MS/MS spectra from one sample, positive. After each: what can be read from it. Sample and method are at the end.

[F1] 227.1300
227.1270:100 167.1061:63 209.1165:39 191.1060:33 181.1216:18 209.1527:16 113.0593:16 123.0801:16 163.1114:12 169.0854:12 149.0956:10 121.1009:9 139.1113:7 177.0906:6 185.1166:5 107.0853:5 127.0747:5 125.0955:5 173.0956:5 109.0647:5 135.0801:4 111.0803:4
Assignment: Small ions: 121.1009 C9H13+, 107.0853 C8H11+. Observed at 305 s.

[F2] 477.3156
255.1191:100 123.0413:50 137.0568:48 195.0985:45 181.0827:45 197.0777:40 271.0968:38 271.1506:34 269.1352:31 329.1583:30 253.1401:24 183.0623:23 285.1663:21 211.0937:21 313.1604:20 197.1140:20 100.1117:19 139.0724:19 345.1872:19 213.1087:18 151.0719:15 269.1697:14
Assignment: Best ion formula, uncertain: C28H45O6+. A better scan would help confirm this. Some main peaks are unassigned, so the spectrum may be mixed. Observed at 306 s.

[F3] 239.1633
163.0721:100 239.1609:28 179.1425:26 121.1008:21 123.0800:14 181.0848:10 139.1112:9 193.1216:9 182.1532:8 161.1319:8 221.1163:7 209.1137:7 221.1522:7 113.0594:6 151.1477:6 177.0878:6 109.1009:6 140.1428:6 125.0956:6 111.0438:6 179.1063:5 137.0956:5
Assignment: Composition C14H23O3+; not identified further. Observed at 301 s.

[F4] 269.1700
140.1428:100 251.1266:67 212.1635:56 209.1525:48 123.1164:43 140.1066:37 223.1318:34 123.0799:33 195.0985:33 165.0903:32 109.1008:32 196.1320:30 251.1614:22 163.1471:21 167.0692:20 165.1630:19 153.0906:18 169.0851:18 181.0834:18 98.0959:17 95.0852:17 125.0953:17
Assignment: Neutral losses: H2O to 251.1614. Observed at 289 s.

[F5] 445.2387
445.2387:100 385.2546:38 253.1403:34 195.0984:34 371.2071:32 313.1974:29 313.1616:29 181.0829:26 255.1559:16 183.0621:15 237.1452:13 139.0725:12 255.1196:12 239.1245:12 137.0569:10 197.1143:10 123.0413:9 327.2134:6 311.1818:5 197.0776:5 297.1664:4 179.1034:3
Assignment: Best ion formula, uncertain: C20H38NaO9+. Observed at 321 s.
Peak formulas, by exact mass: 123.0413 C5H8NaO2+ | 137.0569 C6H10NaO2+ | 139.0725 C6H12NaO2+ | 179.1034 C9H16NaO2+ | 181.0829 C8H14NaO3+ | 183.0621 C7H12NaO4+ | 195.0984 C9H16NaO3+ | 197.0776 C8H14NaO4+ | 197.1143 C9H18NaO3+ | 237.1452 C12H22NaO3+ | 239.1245 C11H20NaO4+ | 253.1403 C12H22NaO4+ (loss of C8H16O5) | 255.1196 C11H20NaO5+ (loss of C9H18O4) | 255.1559 C12H24NaO4+ (loss of C8H14O5) | 297.1664 C14H26NaO5+ (loss of C6H12O4) | 311.1818 C15H28NaO5+ (loss of C5H10O4) | 313.1616 C14H26NaO6+ (loss of C6H12O3) | 313.1974 C15H30NaO5+ (loss of C5H8O4) | 371.2071 C19H31O7+ (loss of CH7NaO2) | 445.2387 precursor

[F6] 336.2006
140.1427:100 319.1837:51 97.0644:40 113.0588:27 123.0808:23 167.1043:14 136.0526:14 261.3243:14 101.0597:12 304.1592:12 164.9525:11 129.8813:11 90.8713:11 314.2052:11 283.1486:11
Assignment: Best ion formula, uncertain: C15H30NO7+. This spectrum alone may not be enough to confirm it. Observed at 305 s.
Peak formulas, by exact mass: 97.0644 C6H9O+ | 101.0597 C5H9O2+ | 113.0588 C6H9O2+ | 123.0808 C8H11O+ | 136.0526 C8H8O2+•

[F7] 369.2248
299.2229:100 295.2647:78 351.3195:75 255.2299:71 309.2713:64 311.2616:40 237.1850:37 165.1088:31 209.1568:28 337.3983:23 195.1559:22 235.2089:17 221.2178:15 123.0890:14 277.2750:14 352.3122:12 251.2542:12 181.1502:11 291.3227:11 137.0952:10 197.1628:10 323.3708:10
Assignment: Best ion formula, uncertain: C20H33O6+. Some main peaks are unassigned, so the spectrum may be mixed. Observed at 308 s.

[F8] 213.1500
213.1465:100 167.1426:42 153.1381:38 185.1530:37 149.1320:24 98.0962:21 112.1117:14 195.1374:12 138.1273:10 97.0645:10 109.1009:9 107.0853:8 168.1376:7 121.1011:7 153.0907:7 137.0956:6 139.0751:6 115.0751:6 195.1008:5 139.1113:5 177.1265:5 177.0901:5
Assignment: C12H21O3+; most likely C12H20O3 as [M+H]+. No structure assigned. Observed at 302 s.
Peak formulas, by exact mass: 97.0645 C6H9O+ (loss of C6H12O2) | 107.0853 C8H11+ (loss of C4H10O3) | 109.1009 C8H13+ (loss of C4H8O3) | 115.0751 C6H11O2+ (loss of C6H10O) | 121.1011 C9H13+ (loss of C3H8O3) | 137.0956 C9H13O+ (loss of C3H8O2) | 139.0751 C8H11O2+ (loss of C4H10O) | 139.1113 C9H15O+ (loss of C3H6O2) | 149.1320 C11H17+ (loss of CH2O2 + H2O) | 153.0907 C9H13O2+ (loss of C3H8O) | 167.1426 C11H19O+ (loss of CH2O2) | 177.1265 C12H17O+ (loss of 2 H2O) | 185.1530 C11H21O2+ (loss of CO) | 195.1374 C12H19O2+ (loss of H2O) | 213.1465 precursor

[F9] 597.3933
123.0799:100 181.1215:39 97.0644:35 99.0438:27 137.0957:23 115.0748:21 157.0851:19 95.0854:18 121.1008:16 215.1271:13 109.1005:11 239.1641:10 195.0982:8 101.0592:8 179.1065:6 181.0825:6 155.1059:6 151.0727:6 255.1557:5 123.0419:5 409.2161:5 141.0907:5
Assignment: Small ions: 121.1008 C9H13+, 109.1005 C8H13+, 95.0854 C7H11+. Observed at 317 s.

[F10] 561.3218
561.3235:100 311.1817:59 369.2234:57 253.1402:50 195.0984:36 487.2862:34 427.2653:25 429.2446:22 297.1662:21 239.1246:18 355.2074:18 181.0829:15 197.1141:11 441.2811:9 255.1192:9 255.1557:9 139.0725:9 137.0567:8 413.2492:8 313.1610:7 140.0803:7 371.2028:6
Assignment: Best ion formula, uncertain: C26H50NaO11+. Observed at 303 s.
Peak formulas, by exact mass: 137.0567 C6H10NaO2+ | 139.0725 C6H12NaO2+ | 181.0829 C8H14NaO3+ | 195.0984 C9H16NaO3+ | 197.1141 C9H18NaO3+ | 239.1246 C11H20NaO4+ | 253.1402 C12H22NaO4+ | 255.1192 C11H20NaO5+ | 255.1557 C12H24NaO4+ | 297.1662 C14H26NaO5+ | 311.1817 C15H28NaO5+ | 313.1610 C14H26NaO6+ | 355.2074 C17H32NaO6+ | 369.2234 C18H34NaO6+ (loss of C8H16O5) | 371.2028 C17H32NaO7+ (loss of C9H18O4) | 413.2492 C20H38NaO7+ (loss of C6H12O4) | 429.2446 C20H38NaO8+ (loss of C6H12O3) | 561.3235 precursor

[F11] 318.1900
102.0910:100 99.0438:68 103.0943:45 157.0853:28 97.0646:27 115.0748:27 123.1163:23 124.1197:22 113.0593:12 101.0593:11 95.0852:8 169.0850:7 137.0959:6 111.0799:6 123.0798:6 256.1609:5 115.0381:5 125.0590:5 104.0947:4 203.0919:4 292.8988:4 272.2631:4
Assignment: Best ion formula, uncertain: C15H28NO6+. Observed at 291 s.
Peak formulas, by exact mass: 95.0852 C7H11+ | 97.0646 C6H9O+ | 99.0438 C5H7O2+ | 101.0593 C5H9O2+ | 111.0799 C7H11O+ | 113.0593 C6H9O2+ | 115.0381 C5H7O3+ | 115.0748 C6H11O2+ | 123.0798 C8H11O+ (loss of C7H17NO5) | 123.1163 C9H15+ (loss of C6H13NO6) | 125.0590 C7H9O2+ (loss of C8H19NO4) | 137.0959 C9H13O+ (loss of C6H15NO5) | 157.0853 C8H13O3+ (loss of C7H15NO3) | 169.0850 C9H13O3+ (loss of C6H15NO3) | 203.0919 C9H15O5+ (loss of C6H13NO)

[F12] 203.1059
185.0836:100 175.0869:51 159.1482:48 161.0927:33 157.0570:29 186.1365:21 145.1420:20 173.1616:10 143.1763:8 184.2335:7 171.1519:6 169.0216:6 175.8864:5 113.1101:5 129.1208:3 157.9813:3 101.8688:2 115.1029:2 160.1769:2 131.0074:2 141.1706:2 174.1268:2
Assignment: Composition C13H15O2+; not identified further. A better scan would help confirm this. Some main peaks are unassigned, so the spectrum may be mixed. Observed at 293 s.

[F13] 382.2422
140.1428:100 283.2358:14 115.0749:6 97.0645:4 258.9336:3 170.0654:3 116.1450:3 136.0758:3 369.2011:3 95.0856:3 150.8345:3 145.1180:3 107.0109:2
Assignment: Best ion formula, uncertain: C17H36NO8+. Another ion of the same compound would help confirm this. Observed at 288 s.
Peak formulas, by exact mass: 97.0645 C6H9O+ | 115.0749 C6H11O2+

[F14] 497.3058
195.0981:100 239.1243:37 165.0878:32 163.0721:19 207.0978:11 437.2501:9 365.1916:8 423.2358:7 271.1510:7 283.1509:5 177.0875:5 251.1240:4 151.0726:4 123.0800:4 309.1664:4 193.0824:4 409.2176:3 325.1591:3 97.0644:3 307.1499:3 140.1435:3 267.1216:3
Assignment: Tentative formulas, best first: C25H46NaO8+, score 0.16. Observed at 310 s.

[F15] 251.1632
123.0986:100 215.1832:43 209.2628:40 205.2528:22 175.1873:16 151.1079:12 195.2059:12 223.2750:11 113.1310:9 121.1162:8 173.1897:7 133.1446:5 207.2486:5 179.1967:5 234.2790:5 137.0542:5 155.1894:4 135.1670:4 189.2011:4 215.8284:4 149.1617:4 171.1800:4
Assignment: Composition C15H23O3+; not identified further. A better scan would help confirm this. Some main peaks are unassigned, so the spectrum may be mixed. Observed at 310 s.

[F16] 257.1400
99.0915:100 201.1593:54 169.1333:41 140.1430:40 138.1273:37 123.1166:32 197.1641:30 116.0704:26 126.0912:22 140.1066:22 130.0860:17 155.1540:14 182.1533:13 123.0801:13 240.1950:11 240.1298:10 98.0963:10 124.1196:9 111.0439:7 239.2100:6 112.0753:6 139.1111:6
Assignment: Small ions: 155.1540 C9H19N2+, 140.1430 C9H18N+, 138.1273 C9H16N+, 123.1166 C9H15+, 99.0915 C5H11N2+, 98.0963 C6H12N+. Observed at 292 s.

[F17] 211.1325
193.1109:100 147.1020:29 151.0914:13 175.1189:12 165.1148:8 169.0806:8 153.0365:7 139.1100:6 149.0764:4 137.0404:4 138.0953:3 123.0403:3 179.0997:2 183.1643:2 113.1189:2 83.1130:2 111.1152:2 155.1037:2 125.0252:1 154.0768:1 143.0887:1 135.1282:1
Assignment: Composition C12H19O3+; not identified further. A better scan would help confirm this. Some main peaks are unassigned, so the spectrum may be mixed. Observed at 326 s.

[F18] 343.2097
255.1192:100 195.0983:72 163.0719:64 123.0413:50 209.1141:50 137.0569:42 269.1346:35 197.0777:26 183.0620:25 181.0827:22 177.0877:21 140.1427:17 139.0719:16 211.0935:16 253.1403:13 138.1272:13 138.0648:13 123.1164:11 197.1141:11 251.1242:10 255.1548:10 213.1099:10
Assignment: Small ions: 140.1427 C9H18N+, 138.1272 C9H16N+, 123.1164 C9H15+. Observed at 317 s.

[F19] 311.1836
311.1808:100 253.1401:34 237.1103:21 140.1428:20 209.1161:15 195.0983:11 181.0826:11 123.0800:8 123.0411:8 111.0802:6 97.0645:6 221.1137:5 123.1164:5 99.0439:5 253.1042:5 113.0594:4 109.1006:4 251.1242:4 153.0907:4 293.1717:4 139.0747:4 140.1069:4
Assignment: Small ions: 140.1428 C9H18N+, 123.1164 C9H15+, 109.1006 C8H13+. Observed at 298 s.

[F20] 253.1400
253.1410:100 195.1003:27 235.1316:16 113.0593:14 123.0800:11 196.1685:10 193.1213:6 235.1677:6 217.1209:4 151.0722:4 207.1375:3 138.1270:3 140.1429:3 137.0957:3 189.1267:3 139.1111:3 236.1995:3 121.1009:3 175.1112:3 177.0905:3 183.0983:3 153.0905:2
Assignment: Best ion formula, uncertain: C12H22NaO4+. A better scan would help confirm this. Observed at 302 s.

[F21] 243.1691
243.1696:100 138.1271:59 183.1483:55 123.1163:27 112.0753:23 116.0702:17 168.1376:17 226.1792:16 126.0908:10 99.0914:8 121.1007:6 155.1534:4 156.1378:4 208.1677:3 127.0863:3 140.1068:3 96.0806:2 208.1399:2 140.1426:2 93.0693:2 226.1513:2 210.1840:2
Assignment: C12H23N2O3+; most likely C12H22N2O3 as [M+H]+. No structure assigned. Observed at 295 s.
Peak formulas, by exact mass: 99.0914 C5H11N2+ (loss of C7H12O3) | 112.0753 C6H10NO+ (loss of C6H13NO2) | 116.0702 C5H10NO2+ (loss of C7H13NO) | 121.1007 C9H13+ (loss of C3H10N2O3) | 123.1163 C9H15+ (loss of C3H8N2O3) | 126.0908 C7H12NO+ (loss of C5H11NO2) | 127.0863 C6H11N2O+ (loss of C6H12O2) | 138.1271 C9H16N+ (loss of C3H7NO3) | 140.1068 C8H14NO+ (loss of C4H9NO2) | 155.1534 C9H19N2+ (loss of C3H4O3) | 156.1378 C9H18NO+ (loss of C3H5NO2) | 168.1376 C10H18NO+ (loss of C2H5NO2) | 183.1483 C10H19N2O+ (loss of C2H4O2) | 243.1696 precursor

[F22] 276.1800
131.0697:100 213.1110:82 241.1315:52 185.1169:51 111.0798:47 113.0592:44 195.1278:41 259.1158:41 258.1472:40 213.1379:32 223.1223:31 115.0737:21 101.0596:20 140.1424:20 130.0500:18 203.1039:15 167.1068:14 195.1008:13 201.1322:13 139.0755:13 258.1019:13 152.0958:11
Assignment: Best ion formula, uncertain: C13H26NO5+. Observed at 293 s.
Peak formulas, by exact mass: 101.0596 C5H9O2+ (loss of C8H17NO3) | 111.0798 C7H11O+ (loss of C6H15NO4) | 113.0592 C6H9O2+ (loss of C7H17NO3) | 130.0500 C5H8NO3+ (loss of C8H18O2) | 131.0697 C6H11O3+ (loss of C7H15NO2) | 139.0755 C8H11O2+ (loss of C5H15NO3) | 140.1424 C9H18N+ (loss of C4H8O5) | 167.1068 C10H15O2+ (loss of C3H11NO3) | 185.1169 C10H17O3+ (loss of C3H9NO2) | 195.1008 C11H15O3+ (loss of C2H11NO2) | 213.1110 C11H17O4+ (loss of C2H9NO)

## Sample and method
Species: Homo sapiens
MS platform: LTQ Orbitrap Velos
Preparation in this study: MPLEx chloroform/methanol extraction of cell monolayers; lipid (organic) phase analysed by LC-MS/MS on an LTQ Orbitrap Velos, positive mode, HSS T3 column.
Material: primary human airway epithelial cells
Time: 36 h
Treatment: mock infection
Method: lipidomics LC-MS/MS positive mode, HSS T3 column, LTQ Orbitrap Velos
Project: Primary human airway epithelial cells lipidome response to an icMERS coronavirus MHAE003
Repository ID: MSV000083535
